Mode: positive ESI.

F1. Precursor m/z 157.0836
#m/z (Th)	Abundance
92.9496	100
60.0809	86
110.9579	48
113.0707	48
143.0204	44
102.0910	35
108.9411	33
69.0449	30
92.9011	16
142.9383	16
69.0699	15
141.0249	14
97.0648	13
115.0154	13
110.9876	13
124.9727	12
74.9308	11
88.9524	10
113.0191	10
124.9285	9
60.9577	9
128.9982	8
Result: Tentative composition C6H14NaO3+. This spectrum alone may not be enough to confirm it. Eluted at 12.6 min.

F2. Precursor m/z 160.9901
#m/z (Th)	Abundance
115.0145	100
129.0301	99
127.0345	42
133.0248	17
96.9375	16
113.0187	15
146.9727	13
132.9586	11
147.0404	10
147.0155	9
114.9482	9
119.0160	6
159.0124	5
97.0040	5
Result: Probably not a sample metabolite as such: magnesium adduct ion, MgC7H5OS+. Eluted at 12.6 min.

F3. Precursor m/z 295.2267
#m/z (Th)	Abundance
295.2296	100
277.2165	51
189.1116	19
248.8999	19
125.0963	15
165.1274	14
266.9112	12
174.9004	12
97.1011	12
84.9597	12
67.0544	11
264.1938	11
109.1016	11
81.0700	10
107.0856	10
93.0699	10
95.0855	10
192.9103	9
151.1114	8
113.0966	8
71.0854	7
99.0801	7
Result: Mass differences fit H2O to 277.2165. No confident formula. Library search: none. Eluted at 12.6 min.

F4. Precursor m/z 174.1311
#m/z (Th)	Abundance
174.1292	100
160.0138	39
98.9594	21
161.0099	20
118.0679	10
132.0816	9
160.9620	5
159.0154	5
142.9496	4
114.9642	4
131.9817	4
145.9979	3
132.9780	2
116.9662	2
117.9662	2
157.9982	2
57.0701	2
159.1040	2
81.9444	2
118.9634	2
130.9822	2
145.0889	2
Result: Mass differences fit C4H8 to 118.0679. No confident formula. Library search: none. Eluted at 12.6 min.

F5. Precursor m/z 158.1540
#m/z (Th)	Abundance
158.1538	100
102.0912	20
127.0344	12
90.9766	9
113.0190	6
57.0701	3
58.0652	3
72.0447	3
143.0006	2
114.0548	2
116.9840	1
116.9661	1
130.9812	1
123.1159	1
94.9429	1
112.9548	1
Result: Tentative composition C9H20NO+. Eluted at 12.6 min.
Fragment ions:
- m/z 158.1538 C9H20NO+ precursor
- m/z 123.1159 C9H15+ loss of H2O + NH3
- m/z 102.0912 C5H12NO+ loss of C4H8
- m/z 72.0447 C3H6NO+ loss of C6H14
- m/z 58.0652 C3H8N+
- m/z 57.0701 C4H9+

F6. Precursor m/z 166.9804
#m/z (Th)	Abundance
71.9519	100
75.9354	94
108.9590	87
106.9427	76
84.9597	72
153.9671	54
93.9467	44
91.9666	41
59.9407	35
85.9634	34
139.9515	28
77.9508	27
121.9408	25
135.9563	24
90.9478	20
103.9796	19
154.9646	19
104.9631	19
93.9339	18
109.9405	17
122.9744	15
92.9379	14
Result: Likely inorganic or metal-containing ion. Eluted at 12.6 min.

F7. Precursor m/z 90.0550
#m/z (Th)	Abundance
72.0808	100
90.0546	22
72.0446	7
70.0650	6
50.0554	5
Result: Ion formula C3H8NO2+; adduct and structure open. Some main peaks are unassigned, so the spectrum may be mixed. Eluted at 12.6 min.

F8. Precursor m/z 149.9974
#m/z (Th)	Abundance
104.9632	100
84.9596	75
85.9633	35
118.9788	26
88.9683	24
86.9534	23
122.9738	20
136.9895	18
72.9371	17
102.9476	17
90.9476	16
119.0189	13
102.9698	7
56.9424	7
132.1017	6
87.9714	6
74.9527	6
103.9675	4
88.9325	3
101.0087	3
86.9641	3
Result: Likely inorganic or metal-containing ion. Eluted at 12.6 min.

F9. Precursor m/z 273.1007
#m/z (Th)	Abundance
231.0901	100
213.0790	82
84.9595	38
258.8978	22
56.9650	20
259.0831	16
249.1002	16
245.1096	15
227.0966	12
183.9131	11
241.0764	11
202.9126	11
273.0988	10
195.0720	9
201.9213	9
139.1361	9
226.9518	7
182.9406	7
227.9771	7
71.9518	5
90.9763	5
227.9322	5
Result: Probably not a sample metabolite as such: calcium adduct ion, CaC11H21O5+. Eluted at 12.6 min.

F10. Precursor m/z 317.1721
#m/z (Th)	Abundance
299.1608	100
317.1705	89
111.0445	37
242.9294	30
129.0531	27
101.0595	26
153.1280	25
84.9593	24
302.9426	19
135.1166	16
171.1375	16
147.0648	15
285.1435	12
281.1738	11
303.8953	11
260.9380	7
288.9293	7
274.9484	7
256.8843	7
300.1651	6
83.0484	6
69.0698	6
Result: C17H26NaO4+; most likely C17H26O4 as [M+Na]+. No structure assigned. This ion alone may not settle the call. Eluted at 12.6 min.
Fragment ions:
- m/z 317.1705 C17H26NaO4+ precursor
- m/z 299.1608 C17H24NaO3+ loss of H2O
- m/z 281.1738 C16H25O4+ loss of CHNa
- m/z 171.1375 C10H19O2+
- m/z 153.1280 C10H17O+
- m/z 147.0648 C6H11O4+
- m/z 135.1166 C10H15+
- m/z 111.0445 C6H7O2+
- m/z 101.0595 C5H9O2+
- m/z 83.0484 C5H7O+
- m/z 69.0698 C5H9+

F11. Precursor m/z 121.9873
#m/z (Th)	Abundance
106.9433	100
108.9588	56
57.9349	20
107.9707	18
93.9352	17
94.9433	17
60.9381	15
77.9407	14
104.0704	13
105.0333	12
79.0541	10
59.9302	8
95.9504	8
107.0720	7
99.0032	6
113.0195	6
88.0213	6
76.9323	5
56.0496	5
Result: Likely inorganic or metal-containing ion. Eluted at 12.6 min.

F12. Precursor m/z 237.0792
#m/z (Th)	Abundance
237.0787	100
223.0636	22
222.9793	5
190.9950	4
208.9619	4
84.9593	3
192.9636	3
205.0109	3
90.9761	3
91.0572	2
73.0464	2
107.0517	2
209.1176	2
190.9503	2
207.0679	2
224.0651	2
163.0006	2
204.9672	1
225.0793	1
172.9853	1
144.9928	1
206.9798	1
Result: Likely siloxane background ion. Eluted at 12.6 min.

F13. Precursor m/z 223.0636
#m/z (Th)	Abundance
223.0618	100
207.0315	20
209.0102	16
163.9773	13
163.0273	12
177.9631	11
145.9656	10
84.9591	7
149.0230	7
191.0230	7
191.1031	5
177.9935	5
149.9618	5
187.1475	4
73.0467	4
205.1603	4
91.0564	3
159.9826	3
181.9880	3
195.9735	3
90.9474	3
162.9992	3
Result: No confident formula. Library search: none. Eluted at 12.6 min.

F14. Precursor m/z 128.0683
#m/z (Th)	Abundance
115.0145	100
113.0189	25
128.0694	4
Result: Ion formula C4H11NNaO2+; adduct and structure open. This ion alone may not settle the call. Some main peaks are unassigned, so the spectrum may be mixed. Eluted at 12.6 min.

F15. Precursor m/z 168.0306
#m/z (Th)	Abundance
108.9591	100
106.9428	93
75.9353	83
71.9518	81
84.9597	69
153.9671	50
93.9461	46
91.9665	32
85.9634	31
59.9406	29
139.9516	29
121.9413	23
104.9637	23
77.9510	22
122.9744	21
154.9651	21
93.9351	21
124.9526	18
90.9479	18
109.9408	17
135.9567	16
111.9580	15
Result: Likely inorganic or metal-containing ion. Eluted at 12.6 min.

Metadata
Species: Mus musculus
Mass spectrometer: Q Exactive HF
Study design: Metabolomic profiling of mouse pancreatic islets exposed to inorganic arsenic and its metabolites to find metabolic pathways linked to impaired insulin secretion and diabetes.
Material: pancreatic islets
Data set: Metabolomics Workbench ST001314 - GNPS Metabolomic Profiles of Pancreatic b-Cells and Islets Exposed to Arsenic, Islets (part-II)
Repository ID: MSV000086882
